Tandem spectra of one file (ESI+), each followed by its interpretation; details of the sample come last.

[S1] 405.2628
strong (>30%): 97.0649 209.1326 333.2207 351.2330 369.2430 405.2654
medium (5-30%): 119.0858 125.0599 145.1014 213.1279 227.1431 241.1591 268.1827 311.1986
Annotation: [M+H]+ of C24H36O5; a weak lead is 7alpha,12alpha-dihydroxy-3-oxochol-4-en-24-oate, CC(CCC(=O)O)C1CCC2C3C(O)CC4=CC(=O)CCC4(C)C3CC(O)C12C or something close to it. Confidence 0.51. RT 4.4 min.
Chance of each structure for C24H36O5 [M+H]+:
  0.36 7alpha,12alpha-dihydroxy-3-oxochol-4-en-24-oate, CC(CCC(=O)O)C1CCC2C3C(O)CC4=CC(=O)CCC4(C)C3CC(O)C12C
  0.12 3alpha,12alpha-Dihydroxy-6-oxo-5beta-chol-7-en-24-oic Acid, CC(CCC(=O)O)C1CCC2C3=CC(=O)C4CC(O)CCC4(C)C3CC(O)C21C
  0.52 other
Peak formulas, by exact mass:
  405.2654 = C24H37O5+ (precursor)
  369.2430 = C24H33O3+ (2 H2O lost)
  351.2330 = C24H31O2+ (3 H2O lost)
  333.2207 = C24H29O+ (H8O4 lost)
  268.1827 = C19H24O+•
  241.1591 = C17H21O+
  227.1431 = C16H19O+
  213.1279 = C15H17O+
  209.1326 = C16H17+
  145.1014 = C11H13+
  125.0599 = C7H9O2+
  119.0858 = C9H11+
  97.0649 = C6H9O+

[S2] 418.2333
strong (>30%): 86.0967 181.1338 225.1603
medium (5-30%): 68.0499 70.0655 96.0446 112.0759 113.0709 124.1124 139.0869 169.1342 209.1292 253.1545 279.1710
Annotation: Candidate ion formulas, none certain: C22H32N3O5+ (score 0.61, explains 100%). The first would be C22H31N3O5 as [M+H]+. Assuming C22H32N3O5+: fragments: 279.1710 C15H23N2O3+, 253.1545 C13H21N2O3+, 225.1603 C12H21N2O2+, 209.1292 C11H17N2O2+, 181.1338 C10H17N2O+, 169.1342 C9H17N2O+, 139.0869 C7H11N2O+, 124.1124 C8H14N+, 113.0709 C5H9N2O+, 112.0759 C6H10NO+, 96.0446 C5H6NO+, 86.0967 C5H12N+, 70.0655 C4H8N+, 68.0499 C4H6N+. RT 4.3 min.

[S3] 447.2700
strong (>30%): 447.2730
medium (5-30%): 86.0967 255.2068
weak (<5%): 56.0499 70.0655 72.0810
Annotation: Candidate ion formulas, none certain: C21H39N2O8+ (score 0.64, explains 100%). Assuming C21H39N2O8+: fragment formulas: 255.2068 C14H27N2O2+, 86.0967 C5H12N+, 72.0810 C4H10N+, 70.0655 C4H8N+, 56.0499 C3H6N+. RT 4.4 min.

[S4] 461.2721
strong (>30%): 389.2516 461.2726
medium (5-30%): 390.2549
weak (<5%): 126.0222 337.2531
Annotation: Likely formula C21H42O9 ([M+Na]+, ion C21H42NaO9+). This scan alone may not settle the call. Confidence 0.73. RT 4.3 min.
Chance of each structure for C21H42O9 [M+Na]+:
  0.17 CC(O)COC(C)COC(C)COC(C)COC(C)COC(C)COCCC(=O)O
  0.08 CC(O)COC(C)COC(C)COC(C)COC(C)COC(C)COC(C)C(=O)O (in silico)
  0.75 other
Peak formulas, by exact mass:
  461.2726 = C21H42NaO9+ (precursor)
  389.2516 = C18H38NaO7+ (C3H4O2 lost)

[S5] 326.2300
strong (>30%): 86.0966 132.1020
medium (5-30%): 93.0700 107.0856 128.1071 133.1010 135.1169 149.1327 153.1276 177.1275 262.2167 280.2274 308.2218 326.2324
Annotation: Low-mass fragments fit 132.1020 C6H14NO2+, 128.1071 C7H14NO+, 107.0856 C8H11+, 93.0700 C7H9+, 86.0966 C5H12N+. Often a marker: 86.0966 (leucine or isoleucine immonium); isomers are possible. Candidate ion formulas, none certain: C16H33NNaO4+ (score 0.14, explains 84%). RT 4.4 min.

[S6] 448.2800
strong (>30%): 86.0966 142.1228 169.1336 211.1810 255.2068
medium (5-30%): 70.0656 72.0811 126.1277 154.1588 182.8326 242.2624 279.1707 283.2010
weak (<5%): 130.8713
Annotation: Low-mass fragments fit 154.1588 C10H20N+, 142.1228 C8H16NO+, 126.1277 C8H16N+, 86.0966 C5H12N+, 72.0811 C4H10N+, 70.0656 C4H8N+. Often a marker: 86.0966 (leucine or isoleucine immonium); isomers are possible. Candidate ion formulas, none certain: C24H38N3O5+ (score 0.46, explains 90%). RT 4.3 min.

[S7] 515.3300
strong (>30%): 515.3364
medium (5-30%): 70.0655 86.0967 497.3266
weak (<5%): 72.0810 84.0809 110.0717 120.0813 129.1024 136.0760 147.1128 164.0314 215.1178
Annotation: Low-mass fragments fit 147.1128 C6H15N2O2+, 136.0760 C8H10NO+, 129.1024 C6H13N2O+, 120.0813 C8H10N+, 86.0967 C5H12N+, 84.0809 C5H10N+, 72.0810 C4H10N+, 70.0655 C4H8N+. Often a marker: 120.0813 (phenylalanine immonium), 86.0967 (leucine or isoleucine immonium), 70.0655 (proline immonium); isomers are possible. RT 4.4 min.

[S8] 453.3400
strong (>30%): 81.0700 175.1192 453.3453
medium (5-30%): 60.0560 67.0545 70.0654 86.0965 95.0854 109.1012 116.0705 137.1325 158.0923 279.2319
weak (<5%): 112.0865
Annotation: Low-mass fragments fit 158.0923 C6H12N3O2+, 137.1325 C10H17+, 116.0705 C5H10NO2+, 109.1012 C8H13+, 95.0854 C7H11+, 86.0965 C5H12N+, 81.0700 C6H9+, 70.0654 C4H8N+, 67.0545 C5H7+. Often a marker: 70.0654 (proline immonium); isomers are possible. RT 4.4 min.

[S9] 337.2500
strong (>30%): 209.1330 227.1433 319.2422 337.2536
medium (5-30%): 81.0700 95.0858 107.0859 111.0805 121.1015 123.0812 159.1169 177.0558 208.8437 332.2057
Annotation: Low-mass fragments fit 159.1169 C12H15+, 123.0812 C8H11O+, 121.1015 C9H13+, 111.0805 C7H11O+, 107.0859 C8H11+, 95.0858 C7H11+, 81.0700 C6H9+. RT 4.3 min.

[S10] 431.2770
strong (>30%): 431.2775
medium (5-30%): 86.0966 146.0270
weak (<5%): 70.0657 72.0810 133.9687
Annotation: Low-mass fragments fit 86.0966 C5H12N+, 72.0810 C4H10N+, 70.0657 C4H8N+. Often a marker: 86.0966 (leucine or isoleucine immonium), 70.0657 (proline immonium); isomers are possible. RT 4.3 min.

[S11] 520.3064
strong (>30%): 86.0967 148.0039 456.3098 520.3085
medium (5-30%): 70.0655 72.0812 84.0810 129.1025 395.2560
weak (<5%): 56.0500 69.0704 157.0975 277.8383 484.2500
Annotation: Likely formula C27H47NO5S ([M+Na]+, ion C27H47NNaO5S+). This scan alone may not settle the call. Confidence 0.70. RT 4.3 min.
Peak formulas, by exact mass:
  520.3085 = C27H47NNaO5S+ (precursor)
  456.3098 = C26H43NNaO4+ (CH4OS lost)
  86.0967 = C5H12N+
  84.0810 = C5H10N+
  72.0812 = C4H10N+
  70.0655 = C4H8N+
  69.0704 = C5H9+
  56.0500 = C3H6N+

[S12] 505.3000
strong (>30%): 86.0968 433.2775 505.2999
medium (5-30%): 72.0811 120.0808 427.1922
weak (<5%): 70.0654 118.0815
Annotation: Low-mass fragments fit 120.0808 C8H10N+, 86.0968 C5H12N+, 72.0811 C4H10N+, 70.0654 C4H8N+. Often a marker: 86.0968 (leucine or isoleucine immonium); isomers are possible. RT 4.4 min.

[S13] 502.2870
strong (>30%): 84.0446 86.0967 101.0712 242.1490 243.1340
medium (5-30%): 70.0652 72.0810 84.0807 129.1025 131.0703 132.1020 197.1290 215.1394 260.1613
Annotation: Likely formula C22H39N5O8 ([M+H]+, ion C22H40N5O8+). Confidence 0.76. RT 4.3 min.
Peak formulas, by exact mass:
  260.1613 = C11H22N3O4+
  243.1340 = C11H19N2O4+
  215.1394 = C10H19N2O3+
  197.1290 = C10H17N2O2+
  132.1020 = C6H14NO2+
  131.0703 = C6H11O3+
  129.1025 = C6H13N2O+
  101.0712 = C4H9N2O+
  86.0967 = C5H12N+
  84.0807 = C5H10N+
  84.0446 = C4H6NO+
  72.0810 = C4H10N+
  70.0652 = C4H8N+

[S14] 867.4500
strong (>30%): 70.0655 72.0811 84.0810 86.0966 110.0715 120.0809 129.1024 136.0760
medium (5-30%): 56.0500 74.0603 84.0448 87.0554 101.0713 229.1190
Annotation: Low-mass fragments fit 136.0760 C8H10NO+, 129.1024 C6H13N2O+, 120.0809 C8H10N+, 110.0715 C5H8N3+, 101.0713 C4H9N2O+, 87.0554 C3H7N2O+, 86.0966 C5H12N+, 84.0810 C5H10N+, 84.0448 C4H6NO+, 74.0603 C3H8NO+, 72.0811 C4H10N+, 70.0655 C4H8N+, 56.0500 C3H6N+. Often a marker: 136.0760 (tyrosine immonium), 120.0809 (phenylalanine immonium), 110.0715 (histidine immonium); isomers are possible. RT 4.2 min.

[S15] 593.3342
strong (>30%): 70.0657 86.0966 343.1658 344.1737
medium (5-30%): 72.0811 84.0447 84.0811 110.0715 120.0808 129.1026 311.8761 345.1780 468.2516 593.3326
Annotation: Likely formula C33H44N4O6 ([M+H]+, ion C33H45N4O6+). This scan alone may not settle the call. Confidence 0.74. RT 4.3 min.
Chance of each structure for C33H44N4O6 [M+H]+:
  0.41 Urobilinogen, CCC1=C(C)C(Cc2[nH]c(Cc3[nH]c(CC4NC(=O)C(C)=C4CC)c(C)c3CCC(=O)O)c(CCC(=O)O)c2C)NC1=O
  0.07 CCC=C(C)C(Cc1[nH]c(C=C2N=C(CC3NC(=O)C(C)=C3CC)C(C)=C2CCC(=O)O)c(CCC(=O)O)c1C)NC=O
  0.52 other
Peak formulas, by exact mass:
  593.3326 = C33H45N4O6+ (precursor)
  344.1737 = C19H24N2O4+•
  343.1658 = C19H23N2O4+
  129.1026 = C6H13N2O+
  120.0808 = C8H10N+
  110.0715 = C5H8N3+
  86.0966 = C5H12N+
  84.0811 = C5H10N+
  84.0447 = C4H6NO+
  72.0811 = C4H10N+
  70.0657 = C4H8N+

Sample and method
Source: Mus musculus
Acquired on: Q Exactive
Study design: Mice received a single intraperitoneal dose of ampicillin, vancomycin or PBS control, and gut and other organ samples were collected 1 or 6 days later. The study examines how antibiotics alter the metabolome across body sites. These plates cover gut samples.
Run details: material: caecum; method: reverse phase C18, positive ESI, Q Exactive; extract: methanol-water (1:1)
Dataset: ABX 3D Mouse Plates 1-16
